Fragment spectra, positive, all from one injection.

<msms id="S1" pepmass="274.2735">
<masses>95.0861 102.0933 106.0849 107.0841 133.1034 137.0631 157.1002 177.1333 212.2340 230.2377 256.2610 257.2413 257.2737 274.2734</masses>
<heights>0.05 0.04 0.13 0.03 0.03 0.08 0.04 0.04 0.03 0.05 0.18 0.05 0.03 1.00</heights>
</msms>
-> The ion is C16H36NO2+. RT = 4.8 min

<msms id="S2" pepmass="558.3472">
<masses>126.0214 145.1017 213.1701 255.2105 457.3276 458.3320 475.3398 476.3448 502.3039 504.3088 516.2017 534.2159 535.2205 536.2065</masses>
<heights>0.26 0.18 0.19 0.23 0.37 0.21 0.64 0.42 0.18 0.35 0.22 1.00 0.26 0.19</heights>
<ann>"C2H8NO3S+" "C11H13+" "" "C19H27+" "C29H45O4+" "C25H48NO4S+" "" "" "" "" "" "" "" ""</ann>
</msms>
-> The ion is C29H52NO7S+. A better scan would help confirm this. RT = 4.8 min

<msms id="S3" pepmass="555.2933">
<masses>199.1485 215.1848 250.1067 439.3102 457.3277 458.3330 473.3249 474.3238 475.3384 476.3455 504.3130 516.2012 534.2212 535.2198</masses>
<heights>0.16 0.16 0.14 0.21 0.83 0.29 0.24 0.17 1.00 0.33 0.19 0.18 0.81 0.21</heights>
<ann>"C15H19+" "" "" "" "C27H46NaO4+ loss of H2O4S" "" "C27H46NaO5+ loss of H2O3S" "" "C27H48NaO5+ loss of SO3" "" "" "" "" ""</ann>
</msms>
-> Ion C27H48NaO8S+, likely [M+Na]+ of C27H48O8S; structure open. RT = 4.8 min

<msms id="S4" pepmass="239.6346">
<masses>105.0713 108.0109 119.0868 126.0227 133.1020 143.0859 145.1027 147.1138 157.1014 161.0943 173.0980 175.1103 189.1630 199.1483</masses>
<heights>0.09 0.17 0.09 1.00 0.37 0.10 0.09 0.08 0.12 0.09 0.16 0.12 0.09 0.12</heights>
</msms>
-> Formula: undetermined. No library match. RT = 4.8 min

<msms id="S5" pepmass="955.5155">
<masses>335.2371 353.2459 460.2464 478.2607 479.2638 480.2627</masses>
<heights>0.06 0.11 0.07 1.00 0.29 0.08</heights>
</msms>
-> Ion C52H79N2O10S2+, likely [2M+H]+ of C26H39NO5S; structure open. This ion alone may not settle the call. RT = 4.8 min

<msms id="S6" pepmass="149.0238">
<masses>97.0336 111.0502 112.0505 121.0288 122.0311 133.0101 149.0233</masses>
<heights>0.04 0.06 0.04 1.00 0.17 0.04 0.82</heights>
<ann>"" "" "" "C7H5O2+ loss of CO" "" "" "precursor"</ann>
</msms>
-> The ion is C8H5O3+. A better scan would help confirm this. RT = 4.9 min

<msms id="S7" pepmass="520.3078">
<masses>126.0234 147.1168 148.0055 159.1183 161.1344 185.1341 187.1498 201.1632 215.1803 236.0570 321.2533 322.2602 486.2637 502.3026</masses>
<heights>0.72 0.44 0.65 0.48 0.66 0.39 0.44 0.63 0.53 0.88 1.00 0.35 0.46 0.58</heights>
<ann>"" "C11H15+" "C4H6NO3S+" "" "C9H21S+" "C11H21S+" "C11H23S+" "C15H21+" "C16H23+" "" "" "C16H36NO5+" "C28H40NO4S+ loss of CH6O" "C29H44NO4S+ loss of H2O"</ann>
</msms>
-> Ion C29H46NO5S+, likely [M+H-2H2O]+ of C29H49NO7S; structure open. RT = 4.9 min.
Possible structures for C29H49NO7S [M+H-2H2O]+ (probability): CC(C(=O)CCC(C)C1CCC2C3C(O)CC4CC(O)CCC4(C)C3CCC12C)C(=O)NCCS(=O)(=O)O (in silico) 17% | other 83%

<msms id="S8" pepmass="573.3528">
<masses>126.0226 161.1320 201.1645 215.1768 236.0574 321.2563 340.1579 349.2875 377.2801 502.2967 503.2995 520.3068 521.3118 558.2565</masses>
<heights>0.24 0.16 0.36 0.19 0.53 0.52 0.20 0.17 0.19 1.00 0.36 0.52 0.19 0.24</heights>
<ann>"C2H8NO3S+" "C12H17+" "C15H21+" "C11H23N2O2+" "C8H14NO5S+" "" "C17H26NO4S+" "" "" "C29H44NO4S+ loss of H9NO3" "" "C29H46NO5S+ loss of 2 H2O + NH3" "" ""</ann>
</msms>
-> Ion C29H53N2O7S+, likely [M+NH4]+ of C29H49NO7S; structure open. RT = 5.0 min.
Possible structures for C29H49NO7S [M+NH4]+ (probability): CC(C(=O)CCC(C)C1CCC2C3C(O)CC4CC(O)CCC4(C)C3CCC12C)C(=O)NCCS(=O)(=O)O (in silico) 15% | other 85%

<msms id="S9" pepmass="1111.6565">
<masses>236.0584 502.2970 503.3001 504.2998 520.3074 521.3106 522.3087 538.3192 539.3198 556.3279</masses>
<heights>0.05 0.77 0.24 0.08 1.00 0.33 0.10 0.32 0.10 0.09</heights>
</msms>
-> Tentative composition C58H99N2O14S2+. Some main peaks are unassigned, so the spectrum may be mixed. RT = 5.0 min

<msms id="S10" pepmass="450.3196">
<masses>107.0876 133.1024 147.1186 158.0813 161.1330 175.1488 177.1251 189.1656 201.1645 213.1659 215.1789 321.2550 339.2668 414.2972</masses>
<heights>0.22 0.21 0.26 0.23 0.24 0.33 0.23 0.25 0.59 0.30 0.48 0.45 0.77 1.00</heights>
<ann>"" "C10H13+" "" "C7H12NO3+ from *C(C)CCC(=O)NCC(=O)O" "C12H17+" "C13H19+" "" "" "C15H21+" "" "C16H23+" "C24H33+" "C24H35O+" "C26H40NO3+ loss of 2 H2O"</ann>
</msms>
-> [M+H]+ of C26H43NO5, probably Glycoursodeoxycholic acid, CC(CCC(=O)NCC(=O)O)C1CCC2C3C(O)CC4CC(O)CCC4(C)C3CCC12C. Class: Steroids and steroid derivatives. RT = 5.0 min.
Possible structures for C26H43NO5 [M+H]+ (probability): Glycoursodeoxycholic acid, CC(CCC(=O)NCC(=O)O)C1CCC2C3C(O)CC4CC(O)CCC4(C)C3CCC12C 82% | glycodeoxycholic acid, CC(CCC(=O)NCC(=O)O)C1CCC2C3CCC4CC(O)CCC4(C)C3CC(O)C12C 3% | other 15%

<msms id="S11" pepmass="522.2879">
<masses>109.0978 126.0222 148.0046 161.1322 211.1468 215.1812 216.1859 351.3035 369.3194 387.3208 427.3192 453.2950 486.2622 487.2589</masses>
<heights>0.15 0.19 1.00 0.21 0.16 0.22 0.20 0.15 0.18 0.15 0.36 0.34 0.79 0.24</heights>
<ann>"" "C2H8NO3S+" "" "C12H17+" "" "" "" "" "C23H45OS+" "C24H44NaO2+" "C26H44NaO3+ loss of HNO3S" "" "" ""</ann>
</msms>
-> The ion is C26H45NNaO6S+. A better scan would help confirm this. RT = 5.2 min.
Possible structures for C26H45NO6S [M+Na]+ (probability): Taurodeoxycholic acid, CC(CCC(=O)NCCS(=O)(=O)O)C1CCC2C3CCC4CC(O)CCC4(C)C3CC(O)C12C 10% | other 90%

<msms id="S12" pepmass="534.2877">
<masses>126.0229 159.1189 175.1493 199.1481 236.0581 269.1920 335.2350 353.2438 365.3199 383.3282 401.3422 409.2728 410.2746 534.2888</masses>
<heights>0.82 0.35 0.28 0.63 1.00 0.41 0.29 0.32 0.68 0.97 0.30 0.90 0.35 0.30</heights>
<ann>"C2H8NO3S+" "C9H19S+" "C13H19+" "C15H19+" "C8H14NO5S+" "" "C24H31O+" "C24H33O2+" "C27H41+" "C27H43O+" "" "" "" "precursor"</ann>
</msms>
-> Tentative composition C29H44NO6S+. RT = 5.2 min

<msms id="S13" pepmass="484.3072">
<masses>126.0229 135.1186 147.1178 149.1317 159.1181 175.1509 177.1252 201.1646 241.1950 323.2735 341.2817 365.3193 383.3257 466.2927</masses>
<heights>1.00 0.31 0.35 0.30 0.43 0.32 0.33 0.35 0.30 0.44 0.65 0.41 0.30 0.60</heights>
<ann>"C2H8NO3S+" "" "C11H15+" "C11H17+" "C12H15+" "C10H23S+" "" "C15H21+" "C18H25+" "" "C24H37O+" "" "" ""</ann>
</msms>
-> Tentatively Taurolithocholic acid, CC(CCC(=O)NCCS(=O)(=O)O)C1CCC2C3CCC4CC(O)CCC4(C)C3CCC12C (C26H45NO5S, [M+H]+). RT = 5.3 min.
Possible structures for C26H45NO5S [M+H]+ (probability): Taurolithocholic acid, CC(CCC(=O)NCCS(=O)(=O)O)C1CCC2C3CCC4CC(O)CCC4(C)C3CCC12C 56% | CC(CCC(=O)NCCS(=O)(=O)O)C1CCC2C3CCC4CC(O)CCC4(C)C3CC(C)C12 4% | other 40%

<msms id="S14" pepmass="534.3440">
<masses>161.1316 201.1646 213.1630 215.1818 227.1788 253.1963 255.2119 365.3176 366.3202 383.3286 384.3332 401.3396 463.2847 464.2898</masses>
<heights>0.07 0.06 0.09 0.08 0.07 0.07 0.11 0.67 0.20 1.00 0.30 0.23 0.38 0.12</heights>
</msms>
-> Tentative composition C27H52NO7S+. RT = 5.3 min

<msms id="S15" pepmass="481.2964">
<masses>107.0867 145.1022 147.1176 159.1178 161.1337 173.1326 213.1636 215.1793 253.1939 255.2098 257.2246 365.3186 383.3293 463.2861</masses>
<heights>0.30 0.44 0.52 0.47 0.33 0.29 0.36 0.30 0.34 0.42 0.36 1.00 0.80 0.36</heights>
<ann>"C8H11+" "C11H13+" "C11H15+" "C12H15+" "C12H17+" "C13H17+" "C16H21+" "C16H23+" "C19H25+" "C19H27+" "C19H29+" "" "C27H43O+ loss of H2O4S" "C27H43O4S+ loss of H2O"</ann>
</msms>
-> The ion is C27H45O5S+. RT = 5.3 min

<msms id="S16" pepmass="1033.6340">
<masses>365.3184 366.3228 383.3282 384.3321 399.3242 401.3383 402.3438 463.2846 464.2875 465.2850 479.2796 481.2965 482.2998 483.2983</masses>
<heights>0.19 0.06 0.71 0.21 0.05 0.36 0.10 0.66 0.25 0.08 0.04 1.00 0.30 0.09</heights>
<ann>"C27H41+" "" "C27H43O+" "" "C27H43O2+" "C27H45O2+" "" "" "" "" "" "" "" ""</ann>
</msms>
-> Tentative composition C54H97O14S2+. RT = 5.3 min

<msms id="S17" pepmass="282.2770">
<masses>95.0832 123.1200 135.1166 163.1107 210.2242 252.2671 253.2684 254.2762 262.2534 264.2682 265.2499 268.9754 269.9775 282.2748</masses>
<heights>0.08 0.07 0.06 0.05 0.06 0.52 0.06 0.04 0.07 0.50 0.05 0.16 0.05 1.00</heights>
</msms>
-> Precursor loses H2O to 264.2682, CH2O to 252.2671. Formula: undetermined. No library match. RT = 5.4 min

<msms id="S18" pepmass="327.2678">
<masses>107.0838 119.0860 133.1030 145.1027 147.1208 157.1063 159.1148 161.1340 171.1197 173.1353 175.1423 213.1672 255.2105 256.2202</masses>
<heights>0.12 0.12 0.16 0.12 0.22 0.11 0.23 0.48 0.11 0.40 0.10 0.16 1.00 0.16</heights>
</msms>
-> Tentative composition C23H35O+. RT = 5.6 min

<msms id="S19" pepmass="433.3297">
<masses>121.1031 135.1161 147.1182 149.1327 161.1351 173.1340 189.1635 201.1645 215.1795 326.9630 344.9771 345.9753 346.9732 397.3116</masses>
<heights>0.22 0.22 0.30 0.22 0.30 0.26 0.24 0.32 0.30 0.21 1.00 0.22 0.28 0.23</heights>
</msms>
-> The ion is C27H45O4+. A better scan would help confirm this. Some main peaks are unassigned, so the spectrum may be mixed. RT = 5.6 min

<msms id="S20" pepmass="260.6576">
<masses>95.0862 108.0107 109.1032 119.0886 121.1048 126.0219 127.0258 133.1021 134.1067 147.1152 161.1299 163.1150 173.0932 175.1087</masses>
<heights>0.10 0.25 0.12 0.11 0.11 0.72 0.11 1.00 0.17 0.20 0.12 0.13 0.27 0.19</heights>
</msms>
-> Formula: undetermined. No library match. RT = 5.7 min

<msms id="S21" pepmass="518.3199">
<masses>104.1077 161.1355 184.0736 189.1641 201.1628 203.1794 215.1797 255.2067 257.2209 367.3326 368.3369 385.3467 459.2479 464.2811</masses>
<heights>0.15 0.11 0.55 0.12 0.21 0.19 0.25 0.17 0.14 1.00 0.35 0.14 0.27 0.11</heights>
<ann>"C5H14NO+" "" "" "C14H21+" "" "C15H23+" "C16H23+" "" "" "" "" "" "C21H41NaO7P+ loss of C3H9N" ""</ann>
</msms>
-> Probably LPC 16:0, C24H50NO7P, as [M+Na]+. A better scan would help confirm this. RT = 5.9 min

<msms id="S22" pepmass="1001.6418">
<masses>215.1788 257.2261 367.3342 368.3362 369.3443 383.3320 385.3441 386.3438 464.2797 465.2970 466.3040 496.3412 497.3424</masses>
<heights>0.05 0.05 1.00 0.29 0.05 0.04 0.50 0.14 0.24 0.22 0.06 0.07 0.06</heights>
<ann>"C16H23+" "C19H29+" "C27H43+" "" "" "" "C27H45O+" "" "" "C30H41O4+" "" "" ""</ann>
</msms>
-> Tentative composition C54H97O12S2+. RT = 5.9 min

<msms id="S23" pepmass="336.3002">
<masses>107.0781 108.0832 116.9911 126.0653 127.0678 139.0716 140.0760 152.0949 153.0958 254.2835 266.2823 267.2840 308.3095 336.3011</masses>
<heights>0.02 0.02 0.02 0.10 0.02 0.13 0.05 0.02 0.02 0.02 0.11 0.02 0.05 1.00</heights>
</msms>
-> Tentative composition C20H38N3O+. A better scan would help confirm this. RT = 6.2 min

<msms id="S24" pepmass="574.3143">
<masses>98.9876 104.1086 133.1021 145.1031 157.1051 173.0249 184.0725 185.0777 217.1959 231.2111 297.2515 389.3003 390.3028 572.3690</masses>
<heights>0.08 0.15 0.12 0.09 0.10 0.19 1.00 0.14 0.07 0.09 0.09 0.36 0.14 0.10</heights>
<ann>"" "" "C10H13+" "" "" "" "C5H15NO4P+" "" "C16H25+" "C17H27+" "" "" "" ""</ann>
</msms>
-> Tentative composition C28H49NO9P+. A better scan would help confirm this. RT = 6.2 min.
Possible structures for C28H50NO10P [M+H-H2O]+ (probability): 2-(prostaglandin E2)-glycero-3-phosphocholine, CCCCCC(O)C=CC1C(O)CC(=O)C1CC=CCCCC(=O)OC(CO)COP(=O)([O-])OCC[N+](C)(C)C 11% | 2-(prostaglandin H2)-glycero-3-phosphocholine, CCCCCC(O)C=CC1C2CC(OO2)C1CC=CCCCC(=O)OC(CO)COP(=O)([O-])OCC[N+](C)(C)C 8% | other 81%

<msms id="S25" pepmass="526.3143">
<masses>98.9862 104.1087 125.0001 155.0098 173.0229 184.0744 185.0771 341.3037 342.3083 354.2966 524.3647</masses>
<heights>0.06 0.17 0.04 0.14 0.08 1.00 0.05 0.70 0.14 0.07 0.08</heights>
<ann>"" "" "C2H6O4P+" "C3H8O5P+" "" "" "" "C21H41O3+" "" "C21H40NO3+" ""</ann>
</msms>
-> Tentatively the lipid LPS 18:0 (C24H48NO9P, [M+H]+). RT = 6.5 min

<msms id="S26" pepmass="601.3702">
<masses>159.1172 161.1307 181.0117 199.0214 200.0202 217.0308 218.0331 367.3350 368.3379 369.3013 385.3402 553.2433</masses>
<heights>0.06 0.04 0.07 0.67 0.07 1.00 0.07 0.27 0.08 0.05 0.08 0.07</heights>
<ann>"C12H15+" "" "" "C6H8NaO6+" "" "C6H10NaO7+" "" "" "" "C22H41O4+" "C25H46NaO+" ""</ann>
</msms>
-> Ion C33H54NaO8+, likely [M+Na]+ of C33H54O8; structure open. Class: Steroids and steroid derivatives. RT = 6.6 min

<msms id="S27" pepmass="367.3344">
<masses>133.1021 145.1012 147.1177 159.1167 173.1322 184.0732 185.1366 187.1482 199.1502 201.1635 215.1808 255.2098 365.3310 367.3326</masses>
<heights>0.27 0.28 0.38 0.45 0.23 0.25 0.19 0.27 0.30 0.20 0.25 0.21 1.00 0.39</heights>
<ann>"C10H13+" "C11H13+" "C11H15+" "C12H15+" "C13H17+" "" "" "C14H19+" "" "C15H21+" "C16H23+" "C19H27+" "" ""</ann>
</msms>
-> Tentative composition C27H43+. RT = 6.6 min

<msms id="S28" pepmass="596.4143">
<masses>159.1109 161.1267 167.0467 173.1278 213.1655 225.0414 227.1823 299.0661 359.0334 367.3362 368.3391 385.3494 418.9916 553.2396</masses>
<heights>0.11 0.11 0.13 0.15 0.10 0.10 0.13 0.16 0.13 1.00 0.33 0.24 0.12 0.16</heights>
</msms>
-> Tentative composition C33H58NO8+. RT = 6.6 min

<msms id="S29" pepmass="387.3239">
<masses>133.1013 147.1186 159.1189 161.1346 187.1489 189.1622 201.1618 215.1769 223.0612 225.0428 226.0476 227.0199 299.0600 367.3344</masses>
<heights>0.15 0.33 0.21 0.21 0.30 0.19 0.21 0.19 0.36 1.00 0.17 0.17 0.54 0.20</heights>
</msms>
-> The ion is C26H43O2+. A better scan would help confirm this. Some main peaks are unassigned, so the spectrum may be mixed. RT = 6.6 min

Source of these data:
Source given for the study: animalia
Instrument: maXis
Preparation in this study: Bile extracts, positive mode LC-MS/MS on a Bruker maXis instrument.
Material: bile
Method: positive mode LC-MS/MS, maXis
Title: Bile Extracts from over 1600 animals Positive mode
